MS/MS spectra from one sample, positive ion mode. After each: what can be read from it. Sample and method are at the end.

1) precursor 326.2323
strong (>30%): 59.0496 [C3H7O+] 76.0394 [C2H6NO2+] 95.0854 [C7H11+] 109.1010 [C8H13+] 117.0912 [C6H13O2+] 251.2005 [C16H27O2+ loss of C2H5NO2]
medium (5-30%): 57.0339 [C3H5O+] 67.0546 [C5H7+] 70.0656 [C4H8N+] 81.0699 [C6H9+] 93.0701 [C7H9+] 107.0854 [C8H11+] 121.1013 [C9H13+] 123.1169 [C9H15+] 133.1004 [C10H13+] 135.1169 [C10H15+] 145.1010 [C11H13+] 175.1333 [C9H19O3+] 176.1496 203.1263 215.1787 [C16H23+] 233.1901 [C16H25O+ loss of C2H7NO3] 250.1875 277.9261 280.2279 [C17H30NO2+ loss of CH2O2] 308.2211 [C18H30NO3+ loss of H2O] 309.2258 326.2307 [C18H32NO4+ (precursor)]
Result: Ion formula C18H32NO4+; adduct and structure open. Class: Carboxylic acids and derivatives. A better scan would help confirm this. (p = 0.97). tR 201 s.

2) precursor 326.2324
strong (>30%): 76.0396 [C2H6NO2+] 81.0700 [C6H9+] 121.1013 [C9H13+] 215.1799 [C16H23+]
medium (5-30%): 67.0546 [C5H7+] 71.0493 [C4H7O+] 79.0543 [C6H7+] 83.0856 [C6H11+] 91.0542 [C7H7+] 93.0698 [C7H9+] 95.0856 [C7H11+] 107.0858 [C8H11+] 109.1013 [C8H13+] 119.0856 [C9H11+] 123.1168 [C9H15+] 131.0854 [C10H11+] 133.1013 [C10H13+] 135.1169 [C10H15+] 145.1009 [C11H13+] 147.1169 [C11H15+] 149.1327 [C11H17+] 159.1170 [C12H15+] 161.1330 [C12H17+] 173.1321 [C13H17+] 233.1897 [C16H25O+ loss of C2H7NO3] 251.2009 [C16H27O2+ loss of C2H5NO2] 254.1752 [C14H24NO3+ loss of C4H8O] 308.2215 [C18H30NO3+ loss of H2O]
Result: Tentatively the lipid FA 16:2;O amide of glycine (C18H31NO4, [M+H]+). (p = 0.69). tR 232 s.

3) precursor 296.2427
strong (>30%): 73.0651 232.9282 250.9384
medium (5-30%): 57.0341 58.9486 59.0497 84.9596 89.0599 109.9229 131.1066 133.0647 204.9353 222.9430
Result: Likely formula C14H30O5 ([M+NH4]+, ion C14H34NO5+). Some main peaks are unassigned, so the spectrum may be mixed. tR 246 s.

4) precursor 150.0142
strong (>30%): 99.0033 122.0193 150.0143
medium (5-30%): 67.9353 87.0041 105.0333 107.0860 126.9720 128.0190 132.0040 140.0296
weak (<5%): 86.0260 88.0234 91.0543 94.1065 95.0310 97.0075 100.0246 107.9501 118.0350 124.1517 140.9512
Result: Probably not a sample metabolite as such: magnesium adduct ion, MgC4H7O3Na+. (p = 0.51). tR 228 s.

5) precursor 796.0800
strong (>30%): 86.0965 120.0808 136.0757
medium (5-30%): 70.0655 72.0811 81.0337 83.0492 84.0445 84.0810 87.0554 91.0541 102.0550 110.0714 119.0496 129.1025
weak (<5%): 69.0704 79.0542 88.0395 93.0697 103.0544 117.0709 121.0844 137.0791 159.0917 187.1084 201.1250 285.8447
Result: Low-mass fragments fit 136.0757 C8H10NO+, 129.1025 C6H13N2O+, 120.0808 C8H10N+, 110.0714 C5H8N3+, 102.0550 C4H8NO2+, 91.0541 C7H7+, 87.0554 C3H7N2O+, 86.0965 C5H12N+, 84.0810 C5H10N+, 84.0445 C4H6NO+, 83.0492 C5H7O+, 81.0337 C5H5O+, 72.0811 C4H10N+, 70.0655 C4H8N+. tR 259 s.

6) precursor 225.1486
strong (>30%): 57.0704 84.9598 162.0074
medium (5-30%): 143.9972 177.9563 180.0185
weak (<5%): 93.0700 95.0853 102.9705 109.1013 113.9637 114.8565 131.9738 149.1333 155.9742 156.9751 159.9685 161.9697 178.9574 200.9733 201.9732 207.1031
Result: Best ion formula, uncertain: C13H21O3+. This ion alone may not settle the call. Some main peaks are unassigned, so the spectrum may be mixed. tR 250 s.

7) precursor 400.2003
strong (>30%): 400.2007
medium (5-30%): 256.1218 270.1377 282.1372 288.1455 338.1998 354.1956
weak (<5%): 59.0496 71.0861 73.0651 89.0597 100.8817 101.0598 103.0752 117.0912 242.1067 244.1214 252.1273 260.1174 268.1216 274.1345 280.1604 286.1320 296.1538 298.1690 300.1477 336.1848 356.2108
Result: Likely metal adduct ion. (p = 0.61). tR 205 s.

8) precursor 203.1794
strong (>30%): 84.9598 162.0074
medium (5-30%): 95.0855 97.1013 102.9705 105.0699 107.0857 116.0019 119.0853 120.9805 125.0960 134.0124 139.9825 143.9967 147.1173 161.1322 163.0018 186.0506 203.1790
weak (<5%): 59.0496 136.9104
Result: Ion formula C15H23+; adduct and structure open. A better scan would help confirm this. Some main peaks are unassigned, so the spectrum may be mixed. tR 245 s.

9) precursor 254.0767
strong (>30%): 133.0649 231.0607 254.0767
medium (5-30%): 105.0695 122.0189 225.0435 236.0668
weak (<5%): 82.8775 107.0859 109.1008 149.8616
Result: Low-mass fragments fit 105.0695 C8H9+. tR 248 s.

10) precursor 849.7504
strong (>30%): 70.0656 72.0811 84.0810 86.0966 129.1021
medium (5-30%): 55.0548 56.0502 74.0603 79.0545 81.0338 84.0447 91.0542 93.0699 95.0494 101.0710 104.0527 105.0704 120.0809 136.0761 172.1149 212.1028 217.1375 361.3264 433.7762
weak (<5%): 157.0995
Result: Low-mass fragments fit 136.0761 C8H10NO+, 129.1021 C6H13N2O+, 120.0809 C8H10N+, 105.0704 C8H9+, 101.0710 C4H9N2O+, 95.0494 C6H7O+, 93.0699 C7H9+, 91.0542 C7H7+, 86.0966 C5H12N+, 84.0810 C5H10N+, 84.0447 C4H6NO+, 81.0338 C5H5O+, 79.0545 C6H7+, 74.0603 C3H8NO+, 72.0811 C4H10N+, 70.0656 C4H8N+, 56.0502 C3H6N+, 55.0548 C4H7+. tR 247 s.

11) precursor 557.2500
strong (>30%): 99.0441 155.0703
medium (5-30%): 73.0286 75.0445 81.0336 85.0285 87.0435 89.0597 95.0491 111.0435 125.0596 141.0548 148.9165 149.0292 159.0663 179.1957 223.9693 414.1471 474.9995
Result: Low-mass fragments fit 155.0703 C8H11O3+, 141.0548 C7H9O3+, 125.0596 C7H9O2+, 99.0441 C5H7O2+, 95.0491 C6H7O+, 89.0597 C4H9O2+, 87.0435 C4H7O2+, 85.0285 C4H5O2+, 81.0336 C5H5O+, 75.0445 C3H7O2+, 73.0286 C3H5O2+. tR 258 s.

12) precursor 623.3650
strong (>30%): 89.0598 [C4H9O2+] 121.0647 [C8H9O+] 133.0860 [C6H13O3+] 165.0911 [C10H13O2+]
medium (5-30%): 87.0441 [C4H7O2+] 93.0701 [C7H9+] 102.0111 113.8558 129.9596 185.2189 223.9872 232.9454 363.3617 [C25H47O+] 379.8615 390.0690 445.7742 551.1281
Result: [M+H]+ of C30H54O13; best candidate, uncertain: OCCOCCOCCOCCOCCOCCOCCOCCOCCOCCOCCOCCOc1ccccc1. Class: Phenol ethers. (p = 0.70). tR 257 s.
Possible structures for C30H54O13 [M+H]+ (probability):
  OCCOCCOCCOCCOCCOCCOCCOCCOCCOCCOCCOCCOc1ccccc1 0.70
  not listed 0.30

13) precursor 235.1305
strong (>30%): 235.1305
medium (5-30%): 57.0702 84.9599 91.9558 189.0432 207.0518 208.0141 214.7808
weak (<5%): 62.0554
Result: Ion formula C12H20NaO3+; adduct and structure open. This ion alone may not settle the call. tR 229 s.

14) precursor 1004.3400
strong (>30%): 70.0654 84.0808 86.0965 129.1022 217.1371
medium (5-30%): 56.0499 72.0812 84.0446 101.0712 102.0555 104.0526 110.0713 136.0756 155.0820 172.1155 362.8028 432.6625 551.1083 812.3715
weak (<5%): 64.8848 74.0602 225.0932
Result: Low-mass fragments fit 136.0756 C8H10NO+, 129.1022 C6H13N2O+, 110.0713 C5H8N3+, 102.0555 C4H8NO2+, 101.0712 C4H9N2O+, 86.0965 C5H12N+, 84.0808 C5H10N+, 84.0446 C4H6NO+, 72.0812 C4H10N+, 70.0654 C4H8N+, 56.0499 C3H6N+. tR 240 s.

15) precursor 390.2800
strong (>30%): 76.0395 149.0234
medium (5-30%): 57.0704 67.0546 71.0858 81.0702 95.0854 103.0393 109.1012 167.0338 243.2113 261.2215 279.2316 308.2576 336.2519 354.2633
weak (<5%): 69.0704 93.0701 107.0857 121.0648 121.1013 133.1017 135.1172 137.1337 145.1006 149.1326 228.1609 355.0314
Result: Low-mass fragments fit 109.1012 C8H13+, 103.0393 C4H7O3+, 95.0854 C7H11+, 81.0702 C6H9+, 76.0395 C2H6NO2+, 71.0858 C5H11+, 67.0546 C5H7+, 57.0704 C4H9+. tR 238 s.

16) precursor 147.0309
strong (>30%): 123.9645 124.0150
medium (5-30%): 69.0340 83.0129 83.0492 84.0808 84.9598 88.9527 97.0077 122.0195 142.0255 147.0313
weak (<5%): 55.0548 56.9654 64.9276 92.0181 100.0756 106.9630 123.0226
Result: Low-mass fragments fit 83.0492 C5H7O+, 83.0129 C4H3O2+, 69.0340 C4H5O+. tR 222 s.

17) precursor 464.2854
strong (>30%): 89.0598 [C4H9O2+] 121.0648 [C8H9O+] 133.0859 [C6H13O3+] 165.0911 [C10H13O2+]
medium (5-30%): 87.0441 [C4H7O2+] 93.0699 [C7H9+] 147.0805 [C10H11O+] 177.1125 [C8H17O4+] 209.1172 [C12H17O3+] 447.2605 [C22H39O9+ loss of NH3]
weak (<5%): 131.0704
Result: [M+NH4]+ of C22H38O9; best candidate, uncertain: OCCOCCOCCOCCOCCOCCOCCOCCOc1ccccc1. Class: Phenol ethers. (p = 0.68). tR 244 s.
Possible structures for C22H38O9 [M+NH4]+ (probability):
  OCCOCCOCCOCCOCCOCCOCCOCCOc1ccccc1 0.68
  not listed 0.32

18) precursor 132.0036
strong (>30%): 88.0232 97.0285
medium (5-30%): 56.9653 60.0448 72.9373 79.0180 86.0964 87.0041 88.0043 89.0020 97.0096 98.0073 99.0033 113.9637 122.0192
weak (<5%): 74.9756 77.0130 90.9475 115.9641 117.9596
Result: Unknown. tR 233 s.

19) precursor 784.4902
strong (>30%): 89.0598 [C4H9O2+ from *CCOCCO] 133.0859 [C6H13O3+ from *CCOCCOCCO]
medium (5-30%): 70.0656 81.0336 [C5H5O+] 81.0462 136.0748 137.0623 139.0345 139.8375 372.2997 579.6797
Result: Likely HO-PEG17-OH, OCCOCCOCCOCCOCCOCCOCCOCCOCCOCCOCCOCCOCCOCCOCCOCCOCCO (C34H70O18, [M+NH4]+). (p = 0.84). tR 200 s.
Possible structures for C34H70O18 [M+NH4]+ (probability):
  HO-PEG17-OH, OCCOCCOCCOCCOCCOCCOCCOCCOCCOCCOCCOCCOCCOCCOCCOCCOCCO 0.84
  not listed 0.16

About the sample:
Source: Homo sapiens
Acquired on: Q Exactive
Sample: material: saliva; time: 16:00 h; extract: 80% methanol
Data set: SEED - Saliva Dataset
